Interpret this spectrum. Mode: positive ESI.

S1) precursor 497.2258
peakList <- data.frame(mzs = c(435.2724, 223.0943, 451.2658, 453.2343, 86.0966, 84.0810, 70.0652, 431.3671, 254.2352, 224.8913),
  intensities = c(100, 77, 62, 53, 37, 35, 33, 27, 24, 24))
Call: Ion formula probably C25H34N2NaO7+. Another ion of the same compound would help confirm this. Estimated probability 0.84. Retention 246 s.
Fragment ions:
  70.0652 = C4H8N+
  84.0810 = C5H10N+
  86.0966 = C5H12N+
  223.0943 = C10H16NaO4+
  453.2343 = C24H34N2NaO5+ loss of CO2

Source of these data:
Source given for the study: environmental samples
Acquired on: Q Exactive
Sample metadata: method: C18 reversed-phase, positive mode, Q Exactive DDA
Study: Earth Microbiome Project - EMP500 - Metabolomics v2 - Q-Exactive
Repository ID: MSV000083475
